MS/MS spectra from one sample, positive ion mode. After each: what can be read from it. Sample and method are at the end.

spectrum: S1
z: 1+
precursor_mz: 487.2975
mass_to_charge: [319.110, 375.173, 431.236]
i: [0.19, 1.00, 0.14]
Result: [M+H]+ of C29H43O4P; best candidate, uncertain: CC(C)(C)c1cc2c(c(C(C)(C)C)c1)OP(=O)(O)Oc1c(cc(C(C)(C)C)cc1C(C)(C)C)C2. Class: Organic phosphoric acids and derivatives. Confidence 0.54. Retention 338 s.
Ranked candidates for C29H43O4P [M+H]+: CC(C)(C)c1cc2c(c(C(C)(C)C)c1)OP(=O)(O)Oc1c(cc(C(C)(C)C)cc1C(C)(C)C)C2: 54%; CC(C)(C)c1ccc2c(C(C)(C)C)c1Cc1c(C(C)(C)C)ccc(c1C(C)(C)C)OP(=O)(O)O2: 4%; COP1(=O)Oc2c(cc(C(C)(C)C)cc2C(C)(C)C)-c2cc(C(C)(C)C)cc(C(C)(C)C)c2O1: 4%; CC(C)(C)c1cc2c(c(C(C)(C)C)c1)Cc1c(cc(C(C)(C)C)cc1C(C)(C)C)OP(=O)(O)O2: 4%; not listed: 34%
Peak formulas, by exact mass: 431.236 C25H36O4P+ (C4H8 lost); 375.173 C21H28O4P+; 319.110 C17H20O4P+

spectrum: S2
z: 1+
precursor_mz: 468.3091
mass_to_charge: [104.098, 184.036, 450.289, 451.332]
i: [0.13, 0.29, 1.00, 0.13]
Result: The ion is C22H47NO7P+. A better scan would help confirm this. Much of the strong signal is not assigned to this ion. Retention 383 s.

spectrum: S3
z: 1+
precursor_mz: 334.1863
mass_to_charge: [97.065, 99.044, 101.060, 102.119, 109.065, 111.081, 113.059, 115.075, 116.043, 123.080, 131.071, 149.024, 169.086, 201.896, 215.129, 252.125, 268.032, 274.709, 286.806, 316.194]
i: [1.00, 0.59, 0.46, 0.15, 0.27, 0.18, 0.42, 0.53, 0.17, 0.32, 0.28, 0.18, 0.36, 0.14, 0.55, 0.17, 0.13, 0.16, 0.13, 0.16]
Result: Likely formula C15H24O7 ([M+NH4]+, ion C15H28NO7+). A better scan would help confirm this. Confidence 0.75. Retention 379 s.
Peak formulas, by exact mass: 215.129 C11H19O4+; 169.086 C9H13O3+; 149.024 C8H5O3+; 131.071 C6H11O3+; 123.080 C8H11O+; 115.075 C6H11O2+; 113.059 C6H9O2+; 111.081 C7H11O+; 109.065 C7H9O+; 101.060 C5H9O2+; 99.044 C5H7O2+; 97.065 C6H9O+

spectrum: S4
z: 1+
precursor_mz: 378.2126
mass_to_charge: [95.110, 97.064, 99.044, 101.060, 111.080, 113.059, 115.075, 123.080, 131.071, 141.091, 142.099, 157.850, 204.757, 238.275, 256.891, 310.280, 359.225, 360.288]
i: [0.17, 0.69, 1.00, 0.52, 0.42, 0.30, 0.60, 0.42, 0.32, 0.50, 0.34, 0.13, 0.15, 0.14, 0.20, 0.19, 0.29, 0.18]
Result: Ion formula probably C17H32NO8+. The call may need more than this one scan. Confidence 0.65. Retention 377 s.
Peak formulas, by exact mass: 141.091 C8H13O2+; 131.071 C6H11O3+; 123.080 C8H11O+; 115.075 C6H11O2+; 113.059 C6H9O2+; 111.080 C7H11O+; 101.060 C5H9O2+; 99.044 C5H7O2+; 97.064 C6H9O+

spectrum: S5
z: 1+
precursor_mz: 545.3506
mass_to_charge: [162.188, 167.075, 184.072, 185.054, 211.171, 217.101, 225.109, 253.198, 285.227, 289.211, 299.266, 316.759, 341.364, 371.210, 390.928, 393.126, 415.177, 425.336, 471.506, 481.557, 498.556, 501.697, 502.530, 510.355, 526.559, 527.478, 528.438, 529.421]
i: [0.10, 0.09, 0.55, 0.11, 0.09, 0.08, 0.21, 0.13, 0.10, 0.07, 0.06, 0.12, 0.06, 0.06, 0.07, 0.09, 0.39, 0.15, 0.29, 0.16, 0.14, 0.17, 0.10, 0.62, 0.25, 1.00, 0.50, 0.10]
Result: Ion formula probably C31H50N2O4P+. Another ion of the same compound would help confirm this. Much of the strong signal is not assigned to this ion. Retention 374 s.

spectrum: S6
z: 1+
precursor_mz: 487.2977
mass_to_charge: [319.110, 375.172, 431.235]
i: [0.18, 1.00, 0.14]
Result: [M+H]+ of C29H43O4P; best candidate, uncertain: CC(C)(C)c1cc2c(c(C(C)(C)C)c1)OP(=O)(O)Oc1c(cc(C(C)(C)C)cc1C(C)(C)C)C2. Class: Organic phosphoric acids and derivatives. Confidence 0.54. Retention 359 s.
Ranked candidates for C29H43O4P [M+H]+: CC(C)(C)c1cc2c(c(C(C)(C)C)c1)OP(=O)(O)Oc1c(cc(C(C)(C)C)cc1C(C)(C)C)C2: 54%; CC(C)(C)c1ccc2c(C(C)(C)C)c1Cc1c(C(C)(C)C)ccc(c1C(C)(C)C)OP(=O)(O)O2: 4%; COP1(=O)Oc2c(cc(C(C)(C)C)cc2C(C)(C)C)-c2cc(C(C)(C)C)cc(C(C)(C)C)c2O1: 4%; CC(C)(C)c1cc2c(c(C(C)(C)C)c1)Cc1c(cc(C(C)(C)C)cc1C(C)(C)C)OP(=O)(O)O2: 4%; not listed: 34%
Peak formulas, by exact mass: 431.235 C25H36O4P+ (C4H8 lost); 375.172 C21H28O4P+; 319.110 C17H20O4P+

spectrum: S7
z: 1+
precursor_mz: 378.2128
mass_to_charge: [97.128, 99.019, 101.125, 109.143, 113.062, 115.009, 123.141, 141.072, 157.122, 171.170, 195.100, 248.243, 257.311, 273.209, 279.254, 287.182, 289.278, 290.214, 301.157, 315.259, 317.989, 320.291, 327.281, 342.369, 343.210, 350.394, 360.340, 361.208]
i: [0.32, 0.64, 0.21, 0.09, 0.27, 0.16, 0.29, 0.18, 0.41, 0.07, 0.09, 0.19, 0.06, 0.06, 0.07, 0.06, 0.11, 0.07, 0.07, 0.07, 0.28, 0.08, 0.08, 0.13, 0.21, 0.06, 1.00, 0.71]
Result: By mass alone: 157.122 C9H17O2+, 99.019 C3H3N2O2+. No confident formula. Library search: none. Retention 386 s.

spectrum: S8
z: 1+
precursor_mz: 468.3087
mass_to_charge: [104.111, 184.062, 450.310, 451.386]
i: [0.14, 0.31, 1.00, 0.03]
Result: The ion is C22H47NO7P+. A better scan would help confirm this. Much of the strong signal is not assigned to this ion. Retention 374 s.

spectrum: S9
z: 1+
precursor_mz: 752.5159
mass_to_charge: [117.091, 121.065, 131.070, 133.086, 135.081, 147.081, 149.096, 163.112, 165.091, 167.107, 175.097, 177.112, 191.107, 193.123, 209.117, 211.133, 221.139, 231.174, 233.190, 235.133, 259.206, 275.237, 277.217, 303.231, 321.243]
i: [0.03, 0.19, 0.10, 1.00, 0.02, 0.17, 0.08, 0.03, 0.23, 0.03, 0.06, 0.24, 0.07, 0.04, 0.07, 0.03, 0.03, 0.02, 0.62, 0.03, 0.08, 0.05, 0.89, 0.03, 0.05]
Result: Tentatively CC(C)(C)CC(C)(C)c1ccc(OCCOCCOCCOCCOCCOCCOCCOCCOCCOCCOCCOCCO)cc1 or a related isomer (C38H70O13, [M+NH4]+). Confidence 0.51. Retention 338 s.
Ranked candidates for C38H70O13 [M+NH4]+: CC(C)(C)CC(C)(C)c1ccc(OCCOCCOCCOCCOCCOCCOCCOCCOCCOCCOCCOCCO)cc1: 42%; CCCCCCCCc1ccc(OCCOCCOCCOCCOCCOCCOCCOCCOCCOCCOCCOCCO)cc1: 17%; not listed: 41%
Peak formulas, by exact mass: 321.243 C20H33O3+; 277.217 C18H29O2+; 275.237 C19H31O+; 259.206 C18H27O+; 233.190 C16H25O+; 209.117 C12H17O3+; 191.107 C12H15O2+; 177.112 C8H17O4+; 175.097 C8H15O4+; 165.091 C10H13O2+; 149.096 C10H13O+; 147.081 C10H11O+; 133.086 C6H13O3+; 131.070 C6H11O3+; 121.065 C8H9O+

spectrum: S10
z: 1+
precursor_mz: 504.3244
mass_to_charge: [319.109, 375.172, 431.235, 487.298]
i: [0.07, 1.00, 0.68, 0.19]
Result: Ion formula probably C29H47NO4P+. Confidence 0.59. Retention 374 s.
Ranked candidates for C29H43O4P [M+NH4]+: CC(C)(C)c1cc2c(c(C(C)(C)C)c1)OP(=O)(O)Oc1c(cc(C(C)(C)C)cc1C(C)(C)C)C2: 47%; not listed: 53%
Peak formulas, by exact mass: 487.298 C29H44O4P+ (NH3 lost); 431.235 C25H36O4P+ (C4H11N lost); 375.172 C21H28O4P+; 319.109 C17H20O4P+

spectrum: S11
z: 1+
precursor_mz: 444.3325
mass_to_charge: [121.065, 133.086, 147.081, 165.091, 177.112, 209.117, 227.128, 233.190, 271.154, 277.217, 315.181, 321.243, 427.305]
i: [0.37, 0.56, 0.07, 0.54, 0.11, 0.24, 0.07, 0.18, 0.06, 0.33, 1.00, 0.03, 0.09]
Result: [M+NH4]+ of C24H42O6, probably CC(C)(C)CC(C)(C)c1ccc(OCCOCCOCCOCCOCCO)cc1. Confidence 0.71. Retention 379 s.
Ranked candidates for C24H42O6 [M+NH4]+: CC(C)(C)CC(C)(C)c1ccc(OCCOCCOCCOCCOCCO)cc1: 71%; CCCCCC(C)(C)c1ccc(OCCOCCOCCOCCOCCO)cc1: 4%; not listed: 25%
Peak formulas, by exact mass: 427.305 C24H43O6+ (NH3 lost); 315.181 C16H27O6+ from *c1ccc(OCCOCCOCCOCCOCCO)cc1; 271.154 C14H23O5+; 233.190 C16H25O+ from *CCOc1ccc(C(C)(C)CC(C)(C)C)cc1; 227.128 C12H19O4+; 209.117 C12H17O3+; 165.091 C10H13O2+; 147.081 C10H11O+; 121.065 C8H9O+

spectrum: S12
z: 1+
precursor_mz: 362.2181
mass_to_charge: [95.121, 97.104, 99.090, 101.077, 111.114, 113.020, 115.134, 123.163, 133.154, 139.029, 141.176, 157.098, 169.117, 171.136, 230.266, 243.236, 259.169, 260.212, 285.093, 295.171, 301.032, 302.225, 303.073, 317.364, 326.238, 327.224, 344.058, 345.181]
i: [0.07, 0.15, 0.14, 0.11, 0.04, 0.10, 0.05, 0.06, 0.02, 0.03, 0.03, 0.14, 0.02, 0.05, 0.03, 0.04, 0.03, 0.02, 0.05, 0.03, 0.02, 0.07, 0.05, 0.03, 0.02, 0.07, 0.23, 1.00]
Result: Ion formula probably C17H32NO7+. A better scan would help confirm this. Retention 341 s.

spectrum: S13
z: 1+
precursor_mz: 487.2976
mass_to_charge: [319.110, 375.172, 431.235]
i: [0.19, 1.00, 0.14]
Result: [M+H]+ of C29H43O4P; best candidate, uncertain: CC(C)(C)c1cc2c(c(C(C)(C)C)c1)OP(=O)(O)Oc1c(cc(C(C)(C)C)cc1C(C)(C)C)C2. Class: Organic phosphoric acids and derivatives. Confidence 0.54. Retention 349 s.
Ranked candidates for C29H43O4P [M+H]+: CC(C)(C)c1cc2c(c(C(C)(C)C)c1)OP(=O)(O)Oc1c(cc(C(C)(C)C)cc1C(C)(C)C)C2: 54%; CC(C)(C)c1ccc2c(C(C)(C)C)c1Cc1c(C(C)(C)C)ccc(c1C(C)(C)C)OP(=O)(O)O2: 4%; COP1(=O)Oc2c(cc(C(C)(C)C)cc2C(C)(C)C)-c2cc(C(C)(C)C)cc(C(C)(C)C)c2O1: 4%; CC(C)(C)c1cc2c(c(C(C)(C)C)c1)Cc1c(cc(C(C)(C)C)cc1C(C)(C)C)OP(=O)(O)O2: 4%; not listed: 34%
Peak formulas, by exact mass: 431.235 C25H36O4P+ (C4H8 lost); 375.172 C21H28O4P+; 319.110 C17H20O4P+

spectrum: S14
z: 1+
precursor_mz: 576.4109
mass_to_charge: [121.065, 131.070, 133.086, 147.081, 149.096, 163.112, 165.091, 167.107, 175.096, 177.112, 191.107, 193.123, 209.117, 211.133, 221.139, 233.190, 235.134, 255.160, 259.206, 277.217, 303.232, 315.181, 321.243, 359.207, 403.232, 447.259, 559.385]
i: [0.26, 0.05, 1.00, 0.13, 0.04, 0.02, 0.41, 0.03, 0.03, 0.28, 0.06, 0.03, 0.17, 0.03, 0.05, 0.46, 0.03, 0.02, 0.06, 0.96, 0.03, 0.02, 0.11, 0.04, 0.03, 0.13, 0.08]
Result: [M+NH4]+ of C30H54O9; best candidate, uncertain: Anapoe-X-114, CC(C)(C)CC(C)(C)c1ccc(OCCOCCOCCOCCOCCOCCOCCOCCO)cc1. Class: Benzene and substituted derivatives. Confidence 0.61. Retention 360 s.
Ranked candidates for C30H54O9 [M+NH4]+: Anapoe-X-114, CC(C)(C)CC(C)(C)c1ccc(OCCOCCOCCOCCOCCOCCOCCOCCO)cc1: 61%; not listed: 39%
Peak formulas, by exact mass: 559.385 C30H55O9+ (NH3 lost); 447.259 C22H39O9+; 277.217 C18H29O2+; 259.206 C18H27O+; 233.190 C16H25O+; 221.139 C10H21O5+; 209.117 C12H17O3+; 191.107 C12H15O2+; 177.112 C8H17O4+; 165.091 C10H13O2+; 149.096 C10H13O+; 147.081 C10H11O+; 133.086 C6H13O3+; 131.070 C6H11O3+; 121.065 C8H9O+

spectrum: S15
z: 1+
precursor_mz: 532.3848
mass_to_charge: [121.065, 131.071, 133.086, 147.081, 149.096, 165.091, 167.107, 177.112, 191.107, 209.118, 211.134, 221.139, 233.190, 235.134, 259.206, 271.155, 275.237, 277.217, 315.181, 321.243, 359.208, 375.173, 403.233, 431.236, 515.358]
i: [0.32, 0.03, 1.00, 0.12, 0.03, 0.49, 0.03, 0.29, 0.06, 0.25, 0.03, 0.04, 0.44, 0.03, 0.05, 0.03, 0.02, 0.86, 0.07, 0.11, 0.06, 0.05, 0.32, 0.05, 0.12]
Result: [M+NH4]+ of C28H50O8, probably CC(C)(C)CC(C)(C)c1ccc(OCCOCCOCCOCCOCCOCCOCCO)cc1. Class: Benzene and substituted derivatives. Confidence 0.74. Retention 364 s.
Ranked candidates for C28H50O8 [M+NH4]+: CC(C)(C)CC(C)(C)c1ccc(OCCOCCOCCOCCOCCOCCOCCO)cc1: 74%; not listed: 26%
Peak formulas, by exact mass: 515.358 C28H51O8+ (NH3 lost); 403.233 C20H35O8+ from *c1ccc(OCCOCCOCCOCCOCCOCCOCCO)cc1; 359.208 C18H31O7+; 315.181 C16H27O6+; 277.217 C18H29O2+ from *CCOCCOc1ccc(C(C)(C)CC(C)(C)C)cc1; 259.206 C18H27O+; 233.190 C16H25O+ from *CCOc1ccc(C(C)(C)CC(C)(C)C)cc1; 209.118 C12H17O3+; 191.107 C12H15O2+; 165.091 C10H13O2+; 147.081 C10H11O+; 121.065 C8H9O+

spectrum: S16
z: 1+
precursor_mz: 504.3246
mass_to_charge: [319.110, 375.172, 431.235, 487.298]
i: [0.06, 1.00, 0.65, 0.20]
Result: Ion formula probably C29H47NO4P+. Confidence 0.59. Retention 344 s.
Ranked candidates for C29H43O4P [M+NH4]+: CC(C)(C)c1cc2c(c(C(C)(C)C)c1)OP(=O)(O)Oc1c(cc(C(C)(C)C)cc1C(C)(C)C)C2: 47%; not listed: 53%
Peak formulas, by exact mass: 487.298 C29H44O4P+ (NH3 lost); 431.235 C25H36O4P+ (C4H11N lost); 375.172 C21H28O4P+; 319.110 C17H20O4P+

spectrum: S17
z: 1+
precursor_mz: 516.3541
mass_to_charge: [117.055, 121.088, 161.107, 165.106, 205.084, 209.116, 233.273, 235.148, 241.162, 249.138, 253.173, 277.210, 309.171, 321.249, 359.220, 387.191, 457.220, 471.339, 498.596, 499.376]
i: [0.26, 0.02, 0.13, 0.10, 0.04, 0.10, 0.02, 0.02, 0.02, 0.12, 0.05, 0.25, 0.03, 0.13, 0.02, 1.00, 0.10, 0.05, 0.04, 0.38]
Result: The ion is C27H50NO8+. A better scan would help confirm this. Retention 384 s.

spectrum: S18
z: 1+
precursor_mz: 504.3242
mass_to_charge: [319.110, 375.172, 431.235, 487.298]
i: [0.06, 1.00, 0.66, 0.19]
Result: Ion formula probably C29H47NO4P+. Confidence 0.59. Retention 355 s.
Ranked candidates for C29H43O4P [M+NH4]+: CC(C)(C)c1cc2c(c(C(C)(C)C)c1)OP(=O)(O)Oc1c(cc(C(C)(C)C)cc1C(C)(C)C)C2: 47%; not listed: 53%
Peak formulas, by exact mass: 487.298 C29H44O4P+ (NH3 lost); 431.235 C25H36O4P+ (C4H11N lost); 375.172 C21H28O4P+; 319.110 C17H20O4P+

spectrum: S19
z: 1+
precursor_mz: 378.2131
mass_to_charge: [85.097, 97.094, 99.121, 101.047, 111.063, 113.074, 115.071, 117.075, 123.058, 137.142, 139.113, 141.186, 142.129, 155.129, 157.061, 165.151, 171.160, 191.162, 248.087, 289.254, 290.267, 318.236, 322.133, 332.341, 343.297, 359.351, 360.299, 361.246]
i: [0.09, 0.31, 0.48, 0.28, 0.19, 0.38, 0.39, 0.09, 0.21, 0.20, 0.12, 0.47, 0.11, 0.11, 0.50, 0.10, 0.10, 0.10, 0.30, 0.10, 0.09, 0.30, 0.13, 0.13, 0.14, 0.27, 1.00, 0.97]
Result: By mass alone: 171.160 C8H19N4+, 157.061 C6H9N2O3+, 155.129 C7H15N4+. No confident formula. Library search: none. Retention 347 s.

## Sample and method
Organism or sample type: Homo sapiens
MS platform: LTQ Velos ETD
This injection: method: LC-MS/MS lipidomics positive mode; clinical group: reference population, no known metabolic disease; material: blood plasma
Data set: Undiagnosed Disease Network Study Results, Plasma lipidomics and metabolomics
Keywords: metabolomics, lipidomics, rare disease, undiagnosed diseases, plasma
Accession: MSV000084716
